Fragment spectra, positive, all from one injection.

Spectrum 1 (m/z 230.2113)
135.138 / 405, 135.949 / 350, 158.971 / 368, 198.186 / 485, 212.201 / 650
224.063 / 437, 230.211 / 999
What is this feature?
Tentative composition C13H28NO2+. RT 24.8 min. CE 21.

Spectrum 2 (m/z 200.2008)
56.927 / 20, 74.096 / 52 C4H12N+, 102.978 / 19, 136.083 / 20, 140.143 / 242 C9H18N+ (C3H8O lost)
154.107 / 19, 200.201 / 999 C12H26NO+ (precursor)
What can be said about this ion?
Ion C12H26NO+, likely [M+H]+ of C12H25NO; structure open. RT 24.7 min. CE 21.

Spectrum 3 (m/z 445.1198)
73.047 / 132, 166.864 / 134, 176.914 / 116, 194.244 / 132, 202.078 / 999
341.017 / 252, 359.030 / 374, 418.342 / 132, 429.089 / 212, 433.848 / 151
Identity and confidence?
Likely siloxane background ion. RT 24.7 min. CE 21.

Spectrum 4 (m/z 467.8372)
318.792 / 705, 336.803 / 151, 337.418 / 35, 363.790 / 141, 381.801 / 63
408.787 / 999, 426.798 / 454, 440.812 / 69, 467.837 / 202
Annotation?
Likely inorganic or metal-containing ion. RT 24.9 min. CE 21.

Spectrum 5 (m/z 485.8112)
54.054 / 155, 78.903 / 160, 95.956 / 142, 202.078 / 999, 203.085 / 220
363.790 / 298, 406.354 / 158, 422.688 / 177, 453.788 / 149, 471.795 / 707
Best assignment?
Likely inorganic or metal-containing ion. A better scan would help confirm this. RT 24.7 min. CE 21.

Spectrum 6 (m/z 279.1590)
57.070 / 143 C4H9+, 80.948 / 99, 97.876 / 84, 105.118 / 78, 149.023 / 999 C8H5O3+
167.034 / 194 C8H7O4+, 203.085 / 566, 251.070 / 178, 279.159 / 137 C16H23O4+ (precursor)
Best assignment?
Ion C16H23O4+, likely [M+H]+ of C16H22O4; structure open. A better scan would help confirm this. RT 24.8 min. CE 21.
Ranked candidates for C16H22O4 [M+H]+: Octyl hydrogen phthalate, CCCCCCCCOC(=O)c1ccccc1C(=O)O (0.19); Diisobutyl phthalate, CC(C)COC(=O)c1ccccc1C(=O)OCC(C)C (0.05); O=C1CCC2(CC1)OOC1(O2)C2CC3CC(C2)CC1C3 (0.03); none of these (0.73)

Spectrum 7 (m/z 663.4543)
82.014 / 155, 83.031 / 156, 202.077 / 999 C16H10+•, 226.112 / 159, 495.266 / 537 C30H40O4P+
551.331 / 194, 586.692 / 154, 607.392 / 385 C38H56O4P+ (C4H8 lost), 625.018 / 154, 663.455 / 669 C42H64O4P+ (precursor)
Identity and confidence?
Tentative composition C42H64O4P+. RT 24.7 min. CE 21.
Ranked candidates for C42H63O4P [M+H]+: Tris(2,4-di-tert-butylphenyl)phosphate, CC(C)(C)c1ccc(OP(=O)(Oc2ccc(C(C)(C)C)cc2C(C)(C)C)Oc2ccc(C(C)(C)C)cc2C(C)(C)C)c(C(C)(C)C)c1 (0.49); none of these (0.51)

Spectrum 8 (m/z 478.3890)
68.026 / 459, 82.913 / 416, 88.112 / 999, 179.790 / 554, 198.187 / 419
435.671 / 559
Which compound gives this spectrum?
Tentative composition C29H52NO4+. RT 24.8 min. CE 21.

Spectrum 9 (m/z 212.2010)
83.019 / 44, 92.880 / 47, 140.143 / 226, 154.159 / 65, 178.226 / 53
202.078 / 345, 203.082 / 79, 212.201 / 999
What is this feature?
Tentative composition C13H26NO+. RT 24.9 min. CE 21.

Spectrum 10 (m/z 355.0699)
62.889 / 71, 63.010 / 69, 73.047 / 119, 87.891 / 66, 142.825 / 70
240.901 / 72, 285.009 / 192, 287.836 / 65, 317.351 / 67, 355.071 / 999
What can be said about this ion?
Likely siloxane background ion. A better scan would help confirm this. RT 24.7 min. CE 21.

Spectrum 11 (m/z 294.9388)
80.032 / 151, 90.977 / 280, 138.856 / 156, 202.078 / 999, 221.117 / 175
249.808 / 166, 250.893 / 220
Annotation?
Probably not a sample metabolite as such: salt cluster ion, C4O4F6Na3+. A better scan would help confirm this. The spectrum may be mixed. RT 24.7 min. CE 21.

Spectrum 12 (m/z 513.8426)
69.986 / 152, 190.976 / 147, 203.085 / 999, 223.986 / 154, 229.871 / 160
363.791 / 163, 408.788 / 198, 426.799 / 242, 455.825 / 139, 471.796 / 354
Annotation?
Likely inorganic or metal-containing ion. RT 24.8 min. CE 21.

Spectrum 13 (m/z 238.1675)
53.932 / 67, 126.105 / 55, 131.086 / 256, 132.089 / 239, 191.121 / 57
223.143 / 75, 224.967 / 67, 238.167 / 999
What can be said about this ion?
Composition C18H21+; not identified further. What was isolated is the M+1 isotope of that ion. RT 24.8 min. CE 21.

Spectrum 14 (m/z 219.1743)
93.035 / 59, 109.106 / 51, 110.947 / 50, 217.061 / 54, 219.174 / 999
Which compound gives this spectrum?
Tentative composition C15H23O+. RT 24.9 min. CE 21.

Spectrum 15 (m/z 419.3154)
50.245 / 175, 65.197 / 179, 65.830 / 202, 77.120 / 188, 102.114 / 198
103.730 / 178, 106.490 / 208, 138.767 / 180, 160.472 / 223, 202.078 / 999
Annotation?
Tentative composition C26H43O4+. Much of the strong signal is not assigned to this ion. RT 24.7 min. CE 21.

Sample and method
Sample origin: Homo sapiens; human cytomegalovirus
Mass spectrometer: Thermo Orbitrap Exploris 240
Preparation in this study: Cells scraped in cold 50% methanol, two chloroform extractions, dried under nitrogen, resuspended in chloroform:methanol:isopropanol 1:1:1. Reversed-phase Kinetex C18 LC, Orbitrap Exploris 240, positive mode.
Time: 72 hours post infection
Strain: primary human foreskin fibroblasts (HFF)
Treatment: HCMV infection with vehicle (water)
Method: positive mode, reversed phase C18
Material: cultured primary fibroblast cells
Study: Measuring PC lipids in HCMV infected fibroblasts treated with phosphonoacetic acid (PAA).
